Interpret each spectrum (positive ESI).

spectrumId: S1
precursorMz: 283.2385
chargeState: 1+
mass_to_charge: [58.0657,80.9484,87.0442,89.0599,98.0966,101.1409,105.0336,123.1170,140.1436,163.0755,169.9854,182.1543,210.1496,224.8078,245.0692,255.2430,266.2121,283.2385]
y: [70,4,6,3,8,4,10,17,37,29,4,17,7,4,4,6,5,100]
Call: Small ions: 140.1436 C9H18N+, 123.1170 C9H15+, 98.0966 C6H12N+, 87.0442 C4H7O2+. Eluted at 1.4 min.

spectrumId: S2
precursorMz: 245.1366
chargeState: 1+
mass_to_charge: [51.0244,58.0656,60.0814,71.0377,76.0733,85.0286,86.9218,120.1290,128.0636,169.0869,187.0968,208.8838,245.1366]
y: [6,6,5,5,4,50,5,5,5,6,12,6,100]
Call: Small ions: 85.0286 C4H5O2+, 58.0656 C3H8N+. Possible markers: 85.0286 (the acylcarnitine marker). Eluted at 1.7 min.

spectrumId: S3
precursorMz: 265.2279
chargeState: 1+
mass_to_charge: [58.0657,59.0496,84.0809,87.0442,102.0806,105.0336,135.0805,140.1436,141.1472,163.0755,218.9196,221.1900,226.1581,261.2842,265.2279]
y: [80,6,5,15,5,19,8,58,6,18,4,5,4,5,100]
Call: Formula candidates: C16H29N2O+ (score 0.26, explains 44%). Small ions: 140.1436 C9H18N+, 135.0805 C9H11O+, 84.0809 C5H10N+, 59.0496 C3H7O+. Eluted at 1.8 min.

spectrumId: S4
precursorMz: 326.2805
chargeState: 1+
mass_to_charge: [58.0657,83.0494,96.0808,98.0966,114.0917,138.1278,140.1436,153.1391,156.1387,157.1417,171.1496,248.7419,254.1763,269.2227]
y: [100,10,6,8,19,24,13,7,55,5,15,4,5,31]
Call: Ion C18H36N3O2+, likely [M+H]+ of C18H35N3O2; structure open. Estimated probability 0.86. Eluted at 1.9 min.
Assigned peaks: 269.2227 = C15H29N2O2+ loss of C3H7N | 171.1496 = C9H19N2O+ loss of C9H17NO | 156.1387 = C9H18NO+ loss of C9H18N2O | 153.1391 = C9H17N2+ loss of C9H19NO2 | 140.1436 = C9H18N+ loss of C9H18N2O2 | 138.1278 = C9H16N+ loss of C9H20N2O2 | 114.0917 = C6H12NO+ | 98.0966 = C6H12N+ | 96.0808 = C6H10N+ | 83.0494 = C5H7O+ | 58.0657 = C3H8N+

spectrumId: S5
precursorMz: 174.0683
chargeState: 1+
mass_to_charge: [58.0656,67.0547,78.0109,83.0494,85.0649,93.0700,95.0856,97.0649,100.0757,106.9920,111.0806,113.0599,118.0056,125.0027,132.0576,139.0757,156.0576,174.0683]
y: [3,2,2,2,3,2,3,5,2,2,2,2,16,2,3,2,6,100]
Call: Best ion formula, uncertain: C8H13ClNO+. Estimated probability 0.68. Eluted at 1.9 min.
Assigned peaks: 174.0683 = C8H13ClNO+ precursor | 156.0576 = C8H11ClN+ loss of H2O | 132.0576 = C6H11ClN+ loss of C2H2O | 118.0056 = C4H5ClNO+ loss of C4H8 | 111.0806 = C7H11O+ loss of CH2ClN | 100.0757 = C5H10NO+ loss of C3H3Cl | 97.0649 = C6H9O+ loss of C2H4ClN | 95.0856 = C7H11+ loss of CH2ClNO | 93.0700 = C7H9+ loss of CH4ClNO | 85.0649 = C5H9O+ loss of C3H4ClN | 83.0494 = C5H7O+ loss of C3H6ClN | 78.0109 = C2H5ClN+ loss of C6H8O | 67.0547 = C5H7+ loss of C3H6ClNO | 58.0656 = C3H8N+ loss of C5H5ClO

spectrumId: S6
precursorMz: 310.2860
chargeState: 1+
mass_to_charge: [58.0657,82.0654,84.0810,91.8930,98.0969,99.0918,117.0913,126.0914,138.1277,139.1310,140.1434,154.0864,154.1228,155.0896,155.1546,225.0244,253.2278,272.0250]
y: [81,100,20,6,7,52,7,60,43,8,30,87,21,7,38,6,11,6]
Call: Small ions: 155.1546 C9H19N2+, 154.1228 C9H16NO+, 140.1434 C9H18N+, 138.1277 C9H16N+, 126.0914 C7H12NO+, 99.0918 C5H11N2+, 98.0969 C6H12N+, 84.0810 C5H10N+, 82.0654 C5H8N+, 58.0657 C3H8N+. Possible markers: 84.0810 (lysine or pipecolate immonium). Eluted at 2.0 min.

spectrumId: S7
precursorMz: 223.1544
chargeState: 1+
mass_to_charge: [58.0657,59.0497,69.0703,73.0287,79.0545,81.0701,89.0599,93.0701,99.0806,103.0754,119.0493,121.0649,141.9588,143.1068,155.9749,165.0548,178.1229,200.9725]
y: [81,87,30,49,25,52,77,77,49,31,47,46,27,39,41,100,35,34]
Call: Best ion formula, uncertain: C10H23O5+. Estimated probability 0.51. Eluted at 2.0 min.
Candidates for C10H22O5 [M+H]+, with the chance of each: 23% Tetraglyme, COCCOCCOCCOCCOC | 77% something else
Assigned peaks: 143.1068 = C8H15O2+ loss of C2H8O3 | 121.0649 = C8H9O+ loss of C2H14O4 | 103.0754 = C5H11O2+ loss of C5H12O3 | 99.0806 = C6H11O+ loss of C4H12O4 | 93.0701 = C7H9+ loss of C3H14O5 | 89.0599 = C4H9O2+ loss of C6H14O3 | 81.0701 = C6H9+ loss of C4H14O5 | 79.0545 = C6H7+ loss of C4H16O5 | 73.0287 = C3H5O2+ loss of C7H18O3 | 69.0703 = C5H9+ loss of C5H14O5 | 59.0497 = C3H7O+ loss of C7H16O4

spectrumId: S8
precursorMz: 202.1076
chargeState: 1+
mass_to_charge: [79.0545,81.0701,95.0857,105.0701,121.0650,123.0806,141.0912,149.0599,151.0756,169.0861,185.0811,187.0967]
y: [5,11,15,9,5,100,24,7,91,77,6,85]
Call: The ion is C9H16NO4+. Eluted at 2.1 min.

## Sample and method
Organism or sample type: Mus musculus
Mass spectrometer: Q Exactive
Method: C18 positive mode DDA Q Exactive
Material: serum
Study: Maternal Infant Mouse Antibiotics
Keywords: antibiotics, milk
Accession: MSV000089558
